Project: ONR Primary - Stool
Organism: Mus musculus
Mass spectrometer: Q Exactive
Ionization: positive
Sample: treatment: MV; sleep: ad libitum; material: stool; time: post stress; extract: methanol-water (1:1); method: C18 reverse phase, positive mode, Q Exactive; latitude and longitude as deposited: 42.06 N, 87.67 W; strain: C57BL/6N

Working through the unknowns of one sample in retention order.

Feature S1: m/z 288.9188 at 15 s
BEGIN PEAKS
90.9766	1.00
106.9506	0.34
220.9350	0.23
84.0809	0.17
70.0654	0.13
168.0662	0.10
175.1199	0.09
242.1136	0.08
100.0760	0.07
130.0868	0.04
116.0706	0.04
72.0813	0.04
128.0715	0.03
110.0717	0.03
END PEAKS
By mass alone: 84.0809 C5H10N+, 70.0654 C4H8N+.

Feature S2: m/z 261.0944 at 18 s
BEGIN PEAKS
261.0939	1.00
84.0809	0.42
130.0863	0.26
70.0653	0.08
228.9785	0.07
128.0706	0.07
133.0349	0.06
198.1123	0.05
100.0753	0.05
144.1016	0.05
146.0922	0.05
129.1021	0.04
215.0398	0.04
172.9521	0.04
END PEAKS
By mass alone: 146.0922 C5H12N3O2+, 130.0863 C6H12NO2+, 129.1021 C6H13N2O+, 128.0706 C6H10NO2+, 84.0809 C5H10N+, 70.0653 C4H8N+.

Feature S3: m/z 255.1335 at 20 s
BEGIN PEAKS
84.0809	1.00 "C5H10N+"
255.1346	0.80 "C12H19N2O4+ precursor"
126.0549	0.60 "C6H8NO2+"
196.0718	0.47
130.0863	0.37 "C6H12NO2+"
153.0660	0.30 "C7H9N2O2+"
155.0813	0.18 "C7H11N2O2+"
70.0655	0.11 "C4H8N+"
192.1004	0.11
210.1119	0.11 "C11H16NO3+ (loss of CH3NO)"
110.0715	0.11
109.0760	0.10 "C6H9N2+"
85.0285	0.09 "C4H5O2+"
168.1129	0.09
END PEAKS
Likely formula C12H18N2O4 ([M+H]+, ion C12H19N2O4+). Class: Carboxylic acids and derivatives.
Ranked candidates for C12H18N2O4 [M+H]+: Pyridosine, Cc1cc(=O)c(O)cn1CCCCC(N)C(=O)O 0.17 | Furosine, NC(CCCCNCC(=O)c1ccco1)C(=O)O 0.06 | none of these 0.77

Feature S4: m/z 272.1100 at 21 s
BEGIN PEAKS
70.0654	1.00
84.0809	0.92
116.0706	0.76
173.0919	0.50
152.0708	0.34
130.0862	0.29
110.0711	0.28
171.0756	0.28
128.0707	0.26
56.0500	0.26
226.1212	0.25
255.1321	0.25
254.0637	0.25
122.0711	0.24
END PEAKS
By mass alone: 130.0862 C6H12NO2+, 128.0707 C6H10NO2+, 122.0711 C6H8N3+, 116.0706 C5H10NO2+, 110.0711 C5H8N3+, 84.0809 C5H10N+, 70.0654 C4H8N+, 56.0500 C3H6N+.

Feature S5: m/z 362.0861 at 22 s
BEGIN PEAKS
136.0617	1.00 "C5H6N5+"
97.0284	0.11 "C5H5O2+"
84.0808	0.10 "C5H10N+"
130.0862	0.05 "C6H12NO2+"
210.0759	0.04
70.0654	0.03
116.0708	0.03
72.0811	0.03
END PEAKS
Likely formula C11H16N5O7P ([M+H]+, ion C11H17N5O7P+).
Ranked candidates for C11H16N5O7P [M+H]+: COP(=O)(O)OCC1OC(n2cnc3c(N)ncnc32)C(O)C1O 0.21 | 2'-O-methyladenosine 5'-monophosphate, COC1C(O)C(COP(=O)(O)O)OC1n1cnc2c(N)ncnc21 0.04 | none of these 0.75

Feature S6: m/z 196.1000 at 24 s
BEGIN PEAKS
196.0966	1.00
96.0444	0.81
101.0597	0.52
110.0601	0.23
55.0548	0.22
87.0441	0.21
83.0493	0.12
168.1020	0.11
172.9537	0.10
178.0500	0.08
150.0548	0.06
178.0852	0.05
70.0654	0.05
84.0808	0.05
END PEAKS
Ranked ion formulas (unconfirmed): C7H18NO3S+ (63% of fragment height). The first would be C7H17NO3S as [M+H]+. If C7H18NO3S+: assigned ions: 110.0601 C6H8NO+, 101.0597 C5H9O2+, 96.0444 C5H6NO+, 87.0441 C4H7O2+, 84.0808 C5H10N+, 83.0493 C5H7O+, 70.0654 C4H8N+, 55.0548 C4H7+.

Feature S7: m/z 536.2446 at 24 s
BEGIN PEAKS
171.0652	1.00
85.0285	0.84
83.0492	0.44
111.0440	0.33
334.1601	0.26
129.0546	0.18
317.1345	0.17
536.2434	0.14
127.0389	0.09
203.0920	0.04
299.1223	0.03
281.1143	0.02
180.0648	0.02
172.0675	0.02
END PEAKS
By mass alone: 129.0546 C6H9O3+, 127.0389 C6H7O3+, 111.0440 C6H7O2+, 85.0285 C4H5O2+, 83.0492 C5H7O+.

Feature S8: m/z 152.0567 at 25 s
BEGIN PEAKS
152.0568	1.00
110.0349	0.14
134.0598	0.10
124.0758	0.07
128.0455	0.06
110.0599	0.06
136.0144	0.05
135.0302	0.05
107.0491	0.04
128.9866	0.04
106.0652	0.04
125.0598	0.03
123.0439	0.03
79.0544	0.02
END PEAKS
Ion formula C5H6N5O+; adduct and structure open.

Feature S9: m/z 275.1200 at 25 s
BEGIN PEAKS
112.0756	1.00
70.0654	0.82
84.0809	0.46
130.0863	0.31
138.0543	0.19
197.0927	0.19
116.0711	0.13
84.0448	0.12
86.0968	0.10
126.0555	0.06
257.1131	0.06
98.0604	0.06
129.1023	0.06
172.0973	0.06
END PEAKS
By mass alone: 130.0863 C6H12NO2+, 129.1023 C6H13N2O+, 116.0711 C5H10NO2+, 112.0756 C6H10NO+, 98.0604 C5H8NO+, 86.0968 C5H12N+, 84.0809 C5H10N+, 84.0448 C4H6NO+, 70.0654 C4H8N+. Ranked ion formulas (unconfirmed): C15H19N2OS+ (55% of fragment height).

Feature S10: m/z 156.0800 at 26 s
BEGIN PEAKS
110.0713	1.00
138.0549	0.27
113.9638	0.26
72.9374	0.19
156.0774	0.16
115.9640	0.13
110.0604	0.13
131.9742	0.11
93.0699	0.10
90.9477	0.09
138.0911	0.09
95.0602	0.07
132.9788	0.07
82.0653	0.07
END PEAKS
By mass alone: 93.0699 C7H9+, 82.0653 C5H8N+.

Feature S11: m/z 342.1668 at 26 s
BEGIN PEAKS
342.1650	1.00 "C15H24N3O6+ precursor"
70.0655	0.59 "C4H8N+"
84.0810	0.59 "C5H10N+"
296.1593	0.56 "C14H22N3O4+ (loss of CH2O2)"
110.0714	0.27 "C5H8N3+"
130.0867	0.13 "C6H12NO2+"
128.0704	0.13 "C6H10NO2+"
84.0444	0.11 "C4H6NO+"
227.1043	0.10 "C13H13N3O+•"
211.1080	0.10 "C10H15N2O3+"
72.0812	0.10 "C4H10N+"
82.0653	0.09 "C5H8N+"
116.0699	0.08 "C5H10NO2+"
156.0764	0.07 "C6H10N3O2+"
END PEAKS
Likely formula C15H23N3O6 ([M+H]+, ion C15H24N3O6+).

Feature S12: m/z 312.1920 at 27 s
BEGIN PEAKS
312.1898	1.00 "C15H26N3O4+ precursor"
84.0809	0.40 "C5H10N+"
70.0654	0.39 "C4H8N+"
267.1689	0.29
294.1350	0.15
72.0810	0.14 "C4H10N+"
110.0715	0.14 "C5H8N3+"
266.1861	0.08 "C14H24N3O2+ (loss of CH2O2)"
213.1233	0.08 "C10H17N2O3+ (loss of C5H9NO)"
82.0653	0.07 "C5H8N+"
130.0864	0.07 "C6H12NO2+"
71.0494	0.06 "C4H7O+"
116.0703	0.06 "C5H10NO2+"
86.0968	0.06 "C5H12N+"
END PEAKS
Likely formula C15H25N3O4 ([M+H]+, ion C15H26N3O4+).

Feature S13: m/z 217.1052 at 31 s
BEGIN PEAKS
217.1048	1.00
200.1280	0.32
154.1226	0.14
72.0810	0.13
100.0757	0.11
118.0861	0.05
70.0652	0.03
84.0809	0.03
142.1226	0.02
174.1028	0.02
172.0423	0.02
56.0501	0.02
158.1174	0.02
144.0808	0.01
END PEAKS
By mass alone: 100.0757 C5H10NO+, 84.0809 C5H10N+, 72.0810 C4H10N+, 70.0652 C4H8N+, 56.0501 C3H6N+.

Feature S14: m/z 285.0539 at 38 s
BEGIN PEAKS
188.0708	1.00 "C11H10NO2+ (loss of H3NO3S)"
249.0866	0.52
84.0808	0.37 "C5H10N+"
146.0601	0.29 "C9H8NO+"
70.0655	0.14 "C4H8N+"
205.0976	0.11 "C11H13N2O2+ (loss of SO3)"
134.0962	0.11 "C9H12N+"
203.0805	0.10 "C11H11N2O2+ (loss of H2O3S)"
130.0862	0.08
250.8223	0.07
175.0050	0.07 "C6H7O4S+"
128.9258	0.07
85.0375	0.06
50.8995	0.05
END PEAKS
Tentative composition C11H13N2O5S+. This spectrum alone may not be enough to confirm it.
Ranked candidates for C11H12N2O5S [M+H]+: 3-(1H-indol-3-yl)-2-(sulfoamino)propanoic acid, O=C(O)C(Cc1c[nH]c2ccccc12)NS(=O)(=O)O 0.45 | none of these 0.55

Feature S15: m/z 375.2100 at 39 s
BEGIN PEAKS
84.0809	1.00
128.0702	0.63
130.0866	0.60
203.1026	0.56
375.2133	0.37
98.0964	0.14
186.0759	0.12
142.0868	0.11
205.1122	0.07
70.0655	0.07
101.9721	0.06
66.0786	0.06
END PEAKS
By mass alone: 142.0868 C7H12NO2+, 130.0866 C6H12NO2+, 98.0964 C6H12N+, 84.0809 C5H10N+, 70.0655 C4H8N+. Ranked ion formulas (unconfirmed): C21H31N2O2S+ (71% of fragment height).

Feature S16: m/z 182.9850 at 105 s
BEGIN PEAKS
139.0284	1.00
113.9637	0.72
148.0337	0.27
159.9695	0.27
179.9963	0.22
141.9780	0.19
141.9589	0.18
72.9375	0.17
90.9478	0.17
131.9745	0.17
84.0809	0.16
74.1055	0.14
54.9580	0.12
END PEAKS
Reads as inorganic or metal-containing ion. This scan alone may not settle the call.

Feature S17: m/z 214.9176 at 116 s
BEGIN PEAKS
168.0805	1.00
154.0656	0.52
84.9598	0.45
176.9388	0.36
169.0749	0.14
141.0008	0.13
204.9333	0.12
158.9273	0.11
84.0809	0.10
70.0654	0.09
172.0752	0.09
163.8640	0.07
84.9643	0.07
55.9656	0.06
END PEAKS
No annotation.

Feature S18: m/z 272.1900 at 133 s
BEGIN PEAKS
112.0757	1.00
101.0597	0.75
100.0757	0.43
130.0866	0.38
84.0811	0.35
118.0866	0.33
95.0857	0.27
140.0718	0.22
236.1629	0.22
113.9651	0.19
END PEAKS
By mass alone: 95.0857 C7H11+, 84.0811 C5H10N+.

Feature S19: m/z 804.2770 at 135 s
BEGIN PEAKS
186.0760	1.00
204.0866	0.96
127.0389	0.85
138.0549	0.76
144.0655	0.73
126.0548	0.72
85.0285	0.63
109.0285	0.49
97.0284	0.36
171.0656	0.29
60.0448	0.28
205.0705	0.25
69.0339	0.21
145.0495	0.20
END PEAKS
By mass alone: 144.0655 C6H10NO3+, 138.0549 C7H8NO2+, 127.0389 C6H7O3+, 126.0548 C6H8NO2+, 109.0285 C6H5O2+, 97.0284 C5H5O2+, 85.0285 C4H5O2+, 69.0339 C4H5O+, 60.0448 C2H6NO+.

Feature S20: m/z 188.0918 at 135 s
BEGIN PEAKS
146.0600	1.00
111.0439	0.93 "C6H7O2+ (loss of C2H7NO2)"
69.0338	0.84 "C4H5O+"
128.0706	0.59 "C6H10NO2+ (loss of C2H4O2)"
188.0913	0.56 "C8H14NO4+ precursor"
83.0492	0.54 "C5H7O+"
60.0449	0.53 "C2H6NO+"
118.0653	0.34
142.0649	0.33
170.0600	0.32
129.0545	0.25 "C6H9O3+ (loss of C2H5NO)"
86.0603	0.24 "C4H8NO+"
144.0809	0.21
88.0217	0.20
END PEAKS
Ion formula C8H14NO4+; adduct and structure open.

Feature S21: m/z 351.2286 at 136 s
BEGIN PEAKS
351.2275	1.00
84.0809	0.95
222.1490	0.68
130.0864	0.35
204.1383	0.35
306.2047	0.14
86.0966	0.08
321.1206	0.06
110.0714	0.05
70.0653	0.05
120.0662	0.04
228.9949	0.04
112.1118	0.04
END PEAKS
By mass alone: 130.0864 C6H12NO2+, 86.0966 C5H12N+, 84.0809 C5H10N+, 70.0653 C4H8N+. Ranked ion formulas (unconfirmed): C19H31N2O4+ (79% of fragment height).

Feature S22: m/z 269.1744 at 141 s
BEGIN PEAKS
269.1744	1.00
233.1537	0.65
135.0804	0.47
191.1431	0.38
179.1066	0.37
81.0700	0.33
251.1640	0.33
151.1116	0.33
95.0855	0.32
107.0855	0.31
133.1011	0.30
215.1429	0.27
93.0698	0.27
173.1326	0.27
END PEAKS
Losses from the precursor: H2O to 251.1640, 2 H2O to 233.1537, 3 H2O to 215.1429. By mass alone: 151.1116 C10H15O+, 135.0804 C9H11O+, 133.1011 C10H13+, 107.0855 C8H11+, 95.0855 C7H11+, 93.0698 C7H9+, 81.0700 C6H9+.

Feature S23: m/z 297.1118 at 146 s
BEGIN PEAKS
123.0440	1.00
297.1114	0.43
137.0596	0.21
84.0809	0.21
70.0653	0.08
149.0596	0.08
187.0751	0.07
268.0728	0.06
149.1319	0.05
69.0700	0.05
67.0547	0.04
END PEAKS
By mass alone: 123.0440 C7H7O2+, 84.0809 C5H10N+, 70.0653 C4H8N+.

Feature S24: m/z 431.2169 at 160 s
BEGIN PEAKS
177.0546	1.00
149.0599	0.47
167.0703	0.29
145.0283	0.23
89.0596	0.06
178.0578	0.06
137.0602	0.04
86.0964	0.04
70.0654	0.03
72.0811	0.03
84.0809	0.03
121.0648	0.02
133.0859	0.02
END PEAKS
Ranked ion formulas (unconfirmed): C23H31N2O6+ (93% of fragment height). If C23H31N2O6+: assigned ions: 177.0546 C10H9O3+, 167.0703 C9H11O3+, 149.0599 C9H9O2+, 145.0283 C9H5O2+, 137.0602 C8H9O2+.

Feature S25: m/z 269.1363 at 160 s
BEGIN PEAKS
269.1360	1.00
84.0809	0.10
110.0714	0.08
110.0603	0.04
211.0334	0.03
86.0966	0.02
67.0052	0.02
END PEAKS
By mass alone: 110.0714 C5H8N3+, 110.0603 C6H8NO+, 86.0966 C5H12N+, 84.0809 C5H10N+.

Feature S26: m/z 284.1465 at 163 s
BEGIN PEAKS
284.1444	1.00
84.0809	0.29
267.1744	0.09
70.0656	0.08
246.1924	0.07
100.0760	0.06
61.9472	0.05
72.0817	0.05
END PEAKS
By mass alone: 100.0760 C5H10NO+, 84.0809 C5H10N+, 70.0656 C4H8N+.

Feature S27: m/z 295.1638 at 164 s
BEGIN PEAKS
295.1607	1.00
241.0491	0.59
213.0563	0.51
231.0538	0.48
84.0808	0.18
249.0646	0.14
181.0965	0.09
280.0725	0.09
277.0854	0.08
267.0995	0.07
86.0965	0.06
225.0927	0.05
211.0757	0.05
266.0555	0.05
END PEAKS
By mass alone: 86.0965 C5H12N+, 84.0808 C5H10N+.

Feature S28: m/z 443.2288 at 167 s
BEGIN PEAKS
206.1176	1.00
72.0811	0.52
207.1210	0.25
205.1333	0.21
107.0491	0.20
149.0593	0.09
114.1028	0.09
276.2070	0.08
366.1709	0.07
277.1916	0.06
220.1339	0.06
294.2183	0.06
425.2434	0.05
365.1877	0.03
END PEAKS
By mass alone: 107.0491 C7H7O+, 72.0811 C4H10N+. Ranked ion formulas (unconfirmed): C23H31N4O5+ (91% of fragment height).

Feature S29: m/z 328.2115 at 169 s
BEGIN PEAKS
328.2125	1.00 "C17H30NO5+ precursor"
287.1167	0.21
87.0442	0.18 "C4H7O2+"
84.0813	0.16 "C5H10N+"
123.0793	0.16
284.1864	0.14 "C15H26NO4+ (loss of C2H4O)"
81.0700	0.09 "C6H9+"
100.0757	0.09 "C5H10NO+"
101.0597	0.08 "C5H9O2+"
55.0549	0.08 "C4H7+"
210.1493	0.08 "C12H20NO2+"
70.0656	0.07 "C4H8N+"
310.1649	0.06
310.1993	0.05
END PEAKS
Tentative composition C17H30NO5+.
